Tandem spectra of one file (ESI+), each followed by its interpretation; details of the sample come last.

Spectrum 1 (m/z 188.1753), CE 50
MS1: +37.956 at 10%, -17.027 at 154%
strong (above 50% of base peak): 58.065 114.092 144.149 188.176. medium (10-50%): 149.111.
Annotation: C9H22N3O+; most likely C9H21N3O as [M+H]+. No structure assigned. Retention time: 13.1 min.
Peak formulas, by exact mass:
  58.065 = C3H8N+ loss of C6H14N2O
  114.092 = C6H12NO+ loss of C3H10N2
  144.149 = C7H18N3+ loss of C2H4O
  188.176 = C9H22N3O+ (precursor)
Possible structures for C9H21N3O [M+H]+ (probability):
  CCC1NC(CC)NC(C(C)O)N1 (in silico) 0.07
  N8-Acetylspermidine, CC(=O)NCCCCNCCCN 0.05
  other 0.88

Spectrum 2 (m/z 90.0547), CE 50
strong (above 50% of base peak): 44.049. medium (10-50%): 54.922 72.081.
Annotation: C3H8NO2+; most likely C3H7NO2 as [M+H]+. No structure assigned. Retention time: 13.1 min.
Peak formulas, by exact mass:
  44.049 = C2H6N+ loss of CH2O2
Possible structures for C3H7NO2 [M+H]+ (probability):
  Alanine, CC(N)C(=O)O 0.14
  Sarcosine, CNCC(=O)O 0.04
  beta-Alanine, NCCC(=O)O 0.03
  other 0.79

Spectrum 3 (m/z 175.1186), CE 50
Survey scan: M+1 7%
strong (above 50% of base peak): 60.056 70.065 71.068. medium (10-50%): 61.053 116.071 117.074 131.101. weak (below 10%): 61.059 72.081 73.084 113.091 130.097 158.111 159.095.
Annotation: The ion is C6H15N4O2+. Likely class: Carboxylic acids and derivatives. Retention time: 13.1 min.
Peak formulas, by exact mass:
  70.065 = C4H8N+ loss of C2H7N3O2
  116.071 = C5H10NO2+ loss of CH5N3

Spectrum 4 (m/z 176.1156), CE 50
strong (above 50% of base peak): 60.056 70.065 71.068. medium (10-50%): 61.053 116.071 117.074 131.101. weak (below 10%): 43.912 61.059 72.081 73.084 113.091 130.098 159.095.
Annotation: By mass alone: 116.071 C5H10NO2+, 70.065 C4H8N+. Often a marker: 70.065 (proline immonium); isomers are possible. Formula: undetermined. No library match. The spectrum may be mixed. Retention time: 13.1 min.

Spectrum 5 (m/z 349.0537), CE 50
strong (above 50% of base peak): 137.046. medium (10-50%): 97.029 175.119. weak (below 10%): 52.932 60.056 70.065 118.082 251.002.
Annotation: Tentatively Inosine-5'-monophosphate, O=c1nc[nH]c2c1ncn2C1OC(COP(=O)(O)O)C(O)C1O or a related isomer (C10H13N4O8P, [M+H]+). Likely class: Purine nucleotides. The spectrum may be mixed. Retention time: 13.1 min.
Peak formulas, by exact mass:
  70.065 = C4H8N+
  97.029 = C5H5O2+
  137.046 = C5H5N4O+
Possible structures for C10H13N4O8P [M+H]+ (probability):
  Inosine-5'-monophosphate, O=c1nc[nH]c2c1ncn2C1OC(COP(=O)(O)O)C(O)C1O 0.31
  O=P(O)(O)OCC1OC(Oc2ncnc3nc[nH]c23)C(O)C1O 0.04
  Inosine 2'-phosphate, O=c1nc[nH]c2c1ncn2C1OC(CO)C(O)C1OP(=O)(O)O 0.04
  inosine 3'-monophosphate, O=P(O)(O)OC1C(CO)OC(n2cnc3c(O)ncnc32)C1O 0.03
  other 0.58

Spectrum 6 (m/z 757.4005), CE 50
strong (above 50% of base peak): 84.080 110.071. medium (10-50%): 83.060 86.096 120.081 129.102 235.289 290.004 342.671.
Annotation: By mass alone: 129.102 C6H13N2O+, 120.081 C8H10N+, 110.071 C5H8N3+, 86.096 C5H12N+, 84.080 C5H10N+, 83.060 C4H7N2+. Often a marker: 120.081 (phenylalanine immonium), 110.071 (histidine immonium), 86.096 (leucine or isoleucine immonium); isomers are possible. Formula: undetermined. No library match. The spectrum may be mixed. Retention time: 13.2 min.

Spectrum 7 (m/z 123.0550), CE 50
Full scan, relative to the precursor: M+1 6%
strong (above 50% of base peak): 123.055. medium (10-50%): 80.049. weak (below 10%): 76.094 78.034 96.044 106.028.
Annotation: [M+H]+ of C6H6N2O, probably Nicotinamide, NC(=O)c1cccnc1. Likely class: Pyridines and derivatives. Retention time: 13.2 min.
Peak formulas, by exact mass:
  78.034 = C5H4N+ loss of CH3NO
  80.049 = C5H6N+ loss of HNCO
  96.044 = C5H6NO+ loss of HCN
  106.028 = C6H4NO+ loss of NH3
  123.055 = C6H7N2O+ (precursor)
Possible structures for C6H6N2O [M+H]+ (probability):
  Nicotinamide, NC(=O)c1cccnc1 0.71
  other 0.29

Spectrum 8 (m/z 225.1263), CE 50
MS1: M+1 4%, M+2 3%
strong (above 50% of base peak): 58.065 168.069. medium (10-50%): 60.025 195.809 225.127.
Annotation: C8H21N2O3S+; most likely C8H20N2O3S as [M+H]+. No structure assigned. Retention time: 13.2 min.
Peak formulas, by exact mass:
  58.065 = C3H8N+ loss of C5H13NO3S
  168.069 = C5H14NO3S+ loss of C3H7N
  225.127 = C8H21N2O3S+ (precursor)

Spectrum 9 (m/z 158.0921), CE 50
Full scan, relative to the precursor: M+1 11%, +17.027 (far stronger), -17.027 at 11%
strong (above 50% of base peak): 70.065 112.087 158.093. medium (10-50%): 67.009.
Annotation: C6H12N3O2+; most likely C6H11N3O2 as [M+H]+. No structure assigned. Likely class: Carboxylic acids and derivatives. Retention time: 13.2 min.
Peak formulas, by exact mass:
  70.065 = C4H8N+ loss of C2H4N2O2
  112.087 = C5H10N3+ loss of CH2O2
  158.093 = C6H12N3O2+ (precursor)

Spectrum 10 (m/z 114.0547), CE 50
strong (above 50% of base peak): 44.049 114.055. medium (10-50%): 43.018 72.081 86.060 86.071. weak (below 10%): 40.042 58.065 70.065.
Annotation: The ion is C5H8NO2+. The spectrum may be mixed. Retention time: 13.2 min.
Peak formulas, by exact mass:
  43.018 = C2H3O+ loss of C3H5NO
  44.049 = C2H6N+ loss of C3H2O2
  58.065 = C3H8N+ loss of C2O2
  70.065 = C4H8N+ loss of CO2
  86.060 = C4H8NO+ loss of CO
  114.055 = C5H8NO2+ (precursor)
Possible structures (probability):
  N-acetylalanine, CC(=O)NC(C)C(=O)O as [M+H-H2O]+ 0.27
  1-methylpyrrole-2,4-diol, Cn1cc(O)cc1O as [M+H]+ 0.04
  other 0.69

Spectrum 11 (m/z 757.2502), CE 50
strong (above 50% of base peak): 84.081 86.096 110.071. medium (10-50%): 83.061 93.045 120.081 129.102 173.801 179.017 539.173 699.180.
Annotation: By mass alone: 129.102 C6H13N2O+, 120.081 C8H10N+, 110.071 C5H8N3+, 93.045 C5H5N2+, 86.096 C5H12N+, 84.081 C5H10N+, 83.061 C4H7N2+. Often a marker: 120.081 (phenylalanine immonium), 110.071 (histidine immonium), 86.096 (leucine or isoleucine immonium); isomers are possible. Formula: undetermined. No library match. The spectrum may be mixed. Retention time: 13.2 min.

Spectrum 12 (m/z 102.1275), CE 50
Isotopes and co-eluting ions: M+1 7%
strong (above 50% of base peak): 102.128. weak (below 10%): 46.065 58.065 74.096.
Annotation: [M+H]+ of C6H15N, probably Triethylamine, CCN(CC)CC. Likely class: Organonitrogen compounds. Retention time: 13.2 min.
Peak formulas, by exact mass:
  46.065 = C2H8N+ loss of C4H8
  58.065 = C3H8N+ loss of C3H8
  74.096 = C4H12N+ loss of C2H4
  102.128 = C6H16N+ (precursor)
Possible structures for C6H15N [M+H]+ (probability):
  Triethylamine, CCN(CC)CC 0.71
  other 0.29

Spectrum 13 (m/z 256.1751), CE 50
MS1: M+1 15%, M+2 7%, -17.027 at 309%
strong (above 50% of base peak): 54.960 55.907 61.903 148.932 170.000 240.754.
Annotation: The ion is C10H26NO6+. This ion alone may not settle the call. Much of the strong signal is not assigned to this ion. Retention time: 13.2 min.

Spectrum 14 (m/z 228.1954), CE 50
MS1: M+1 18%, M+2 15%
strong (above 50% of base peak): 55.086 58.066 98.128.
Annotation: The ion is C13H26NO2+. This scan alone may not settle the call. Much of the strong signal is not assigned to this ion. Retention time: 13.2 min.

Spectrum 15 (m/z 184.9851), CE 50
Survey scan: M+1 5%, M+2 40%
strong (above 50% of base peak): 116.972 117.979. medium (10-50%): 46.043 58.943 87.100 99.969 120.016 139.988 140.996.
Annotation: Reads as inorganic or metal-containing ion. Retention time: 13.2 min.

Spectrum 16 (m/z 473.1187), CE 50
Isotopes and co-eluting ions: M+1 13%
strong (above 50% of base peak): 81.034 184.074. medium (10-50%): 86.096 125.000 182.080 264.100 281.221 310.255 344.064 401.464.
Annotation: C14H27N4O10P2+; most likely C14H26N4O10P2 as [M+H]+. No structure assigned. Likely class: Organooxygen compounds. Retention time: 13.2 min.
Peak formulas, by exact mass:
  81.034 = C5H5O+
  86.096 = C5H12N+
  182.080 = C7H10N4O2+•
  264.100 = C10H19NO5P+
  344.064 = C12H15N3O7P+ loss of C2H12NO3P
Possible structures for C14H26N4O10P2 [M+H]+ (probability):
  C[N+](C)(C)CCOP(=O)(O)OP(=O)([O-])OCC1OC(n2ccc(N)nc2=O)CC1O 0.31
  other 0.69

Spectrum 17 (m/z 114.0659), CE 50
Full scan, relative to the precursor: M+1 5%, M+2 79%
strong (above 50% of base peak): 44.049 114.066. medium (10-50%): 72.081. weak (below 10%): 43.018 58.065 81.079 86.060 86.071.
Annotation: [M+H]+ of C4H7N3O, probably Creatinine, CN1CC(=O)NC1=N. Likely class: Carboxylic acids and derivatives. Retention time: 13.2 min.
Peak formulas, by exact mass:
  43.018 = C2H3O+ loss of C2H5N3
  44.049 = C2H6N+ loss of C2H2N2O
  58.065 = C3H8N+ loss of CN2O
  86.071 = C3H8N3+ loss of CO
  114.066 = C4H8N3O+ (precursor)
Possible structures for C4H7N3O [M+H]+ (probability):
  Creatinine, CN1CC(=O)NC1=N 0.87
  other 0.13

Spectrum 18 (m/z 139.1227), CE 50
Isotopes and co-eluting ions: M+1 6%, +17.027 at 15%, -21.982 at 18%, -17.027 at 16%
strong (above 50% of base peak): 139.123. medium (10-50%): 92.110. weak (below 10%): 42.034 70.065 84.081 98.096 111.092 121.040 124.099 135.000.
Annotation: The ion is C8H15N2+. Retention time: 13.2 min.
Peak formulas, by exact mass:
  42.034 = C2H4N+ loss of C6H11N
  70.065 = C4H8N+ loss of C4H7N
  84.081 = C5H10N+ loss of C3H5N
  98.096 = C6H12N+ loss of C2H3N
  111.092 = C6H11N2+ loss of C2H4
  139.123 = C8H15N2+ (precursor)

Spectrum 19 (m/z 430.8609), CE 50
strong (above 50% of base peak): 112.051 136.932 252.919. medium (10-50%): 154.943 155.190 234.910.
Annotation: Reads as inorganic or metal-containing ion. The spectrum may be mixed. Retention time: 13.2 min.

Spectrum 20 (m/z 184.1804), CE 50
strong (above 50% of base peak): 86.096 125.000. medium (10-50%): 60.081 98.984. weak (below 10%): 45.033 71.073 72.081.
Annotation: Tentative composition C10H22N3+. The spectrum may be mixed. Retention time: 13.2 min.
Peak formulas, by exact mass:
  60.081 = C3H10N+ loss of C7H12N2
  72.081 = C4H10N+ loss of C6H12N2
  86.096 = C5H12N+ loss of C5H10N2

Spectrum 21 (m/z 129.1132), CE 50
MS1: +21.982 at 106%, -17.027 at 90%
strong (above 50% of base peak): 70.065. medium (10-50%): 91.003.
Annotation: C5H13N4+; most likely C5H12N4 as [M+H]+. No structure assigned. This scan alone may not settle the call. Retention time: 13.2 min.
Peak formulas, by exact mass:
  70.065 = C4H8N+ loss of CH5N3
Possible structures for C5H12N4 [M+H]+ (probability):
  N=CCCCNC(=N)N (in silico) 0.12
  N=C(N)NCCN1CC1 (in silico) 0.03
  other 0.85

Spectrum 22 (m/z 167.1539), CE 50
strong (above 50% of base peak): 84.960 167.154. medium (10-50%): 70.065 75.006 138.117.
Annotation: Reads as inorganic or metal-containing ion. This scan alone may not settle the call. The spectrum may be mixed. Retention time: 13.2 min.

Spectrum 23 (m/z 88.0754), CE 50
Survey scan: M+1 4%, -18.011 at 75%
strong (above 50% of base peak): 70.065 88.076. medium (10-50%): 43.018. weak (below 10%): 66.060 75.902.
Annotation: C4H10NO+; most likely C4H9NO as [M+H]+. No structure assigned. Retention time: 13.2 min.
Peak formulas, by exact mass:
  43.018 = C2H3O+ loss of C2H7N
  70.065 = C4H8N+ loss of H2O
  88.076 = C4H10NO+ (precursor)
Possible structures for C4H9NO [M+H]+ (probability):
  3-aminobut-3-en-2-ol, C=C(N)C(C)O 0.09
  2-(1-Aziridinyl)ethanol, OCCN1CC1 0.05
  (1-methylaziridin-2-yl)methanol, CN1CC1CO 0.03
  other 0.83

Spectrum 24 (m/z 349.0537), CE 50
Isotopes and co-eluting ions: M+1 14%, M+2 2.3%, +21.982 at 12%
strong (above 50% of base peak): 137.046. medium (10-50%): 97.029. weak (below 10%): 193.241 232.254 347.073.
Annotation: [M+H]+ of C10H13N4O8P; best candidate, uncertain: Inosine-5'-monophosphate, O=c1nc[nH]c2c1ncn2C1OC(COP(=O)(O)O)C(O)C1O. Retention time: 13.2 min.
Peak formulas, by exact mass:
  97.029 = C5H5O2+
  137.046 = C5H5N4O+
Possible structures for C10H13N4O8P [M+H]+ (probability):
  Inosine-5'-monophosphate, O=c1nc[nH]c2c1ncn2C1OC(COP(=O)(O)O)C(O)C1O 0.60
  Inosine 2'-phosphate, O=c1nc[nH]c2c1ncn2C1OC(CO)C(O)C1OP(=O)(O)O 0.07
  O=P(O)(O)OCC1OC(n2cnc3nc(O)ncc32)C(O)C1O 0.07
  other 0.26

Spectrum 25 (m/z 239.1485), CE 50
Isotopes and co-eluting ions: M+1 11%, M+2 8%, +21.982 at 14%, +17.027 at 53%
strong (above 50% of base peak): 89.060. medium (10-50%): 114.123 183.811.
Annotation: [M+H]+ of C10H22O6; best candidate, uncertain: pentaethylene glycol, OCCOCCOCCOCCOCCO. Retention time: 13.2 min.
Peak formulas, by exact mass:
  89.060 = C4H9O2+ loss of C6H14O4
Possible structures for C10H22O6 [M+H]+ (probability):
  pentaethylene glycol, OCCOCCOCCOCCOCCO 0.52
  other 0.48

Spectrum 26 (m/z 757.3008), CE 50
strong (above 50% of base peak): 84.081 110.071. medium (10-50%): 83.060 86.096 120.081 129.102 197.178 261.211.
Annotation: By mass alone: 129.102 C6H13N2O+, 120.081 C8H10N+, 110.071 C5H8N3+, 86.096 C5H12N+, 84.081 C5H10N+, 83.060 C4H7N2+. Often a marker: 120.081 (phenylalanine immonium), 110.071 (histidine immonium), 86.096 (leucine or isoleucine immonium); isomers are possible. Formula: undetermined. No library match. The spectrum may be mixed. Retention time: 13.2 min.

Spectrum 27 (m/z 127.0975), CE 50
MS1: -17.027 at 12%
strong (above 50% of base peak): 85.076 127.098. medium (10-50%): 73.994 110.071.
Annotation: C5H11N4+; most likely C5H10N4 as [M+H]+. No structure assigned. Retention time: 13.2 min.
Peak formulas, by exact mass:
  85.076 = C4H9N2+ loss of CH2N2
  110.071 = C5H8N3+ loss of NH3
  127.098 = C5H11N4+ (precursor)

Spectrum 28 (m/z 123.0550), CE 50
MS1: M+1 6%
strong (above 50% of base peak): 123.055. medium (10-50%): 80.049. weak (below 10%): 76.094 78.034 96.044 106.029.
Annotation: [M+H]+ of C6H6N2O, probably Nicotinamide, NC(=O)c1cccnc1. Likely class: Pyridines and derivatives. Retention time: 13.2 min.
Peak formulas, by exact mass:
  78.034 = C5H4N+ loss of CH3NO
  80.049 = C5H6N+ loss of HNCO
  96.044 = C5H6NO+ loss of HCN
  106.029 = C6H4NO+ loss of NH3
  123.055 = C6H7N2O+ (precursor)
Possible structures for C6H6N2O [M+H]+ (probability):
  Nicotinamide, NC(=O)c1cccnc1 0.71
  other 0.29

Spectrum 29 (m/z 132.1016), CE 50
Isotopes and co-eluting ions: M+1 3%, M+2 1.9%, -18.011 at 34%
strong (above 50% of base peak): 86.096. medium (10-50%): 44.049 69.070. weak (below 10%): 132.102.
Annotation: Likely Leucine, CC(C)CC(N)C(=O)O or a close isomer (C6H13NO2, [M+H]+). Likely class: Carboxylic acids and derivatives. Retention time: 13.2 min.
Peak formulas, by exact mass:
  44.049 = C2H6N+ loss of C4H8O2
  69.070 = C5H9+ loss of CH5NO2
  86.096 = C5H12N+ loss of CH2O2
  132.102 = C6H14NO2+ (precursor)
Possible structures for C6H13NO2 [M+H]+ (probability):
  Leucine, CC(C)CC(N)C(=O)O 0.82
  other 0.18

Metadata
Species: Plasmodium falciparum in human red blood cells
MS platform: Thermo Orbitrap Exploris 240
Sample: dose: 41 µM; time: 8 h; health: infected; material: red blood cells; strain: PfD7-GFP; chromatography: HILIC; Atlantis Premier BEH Z-HILIC (100 x 2.1mm, 1.7um)
Study: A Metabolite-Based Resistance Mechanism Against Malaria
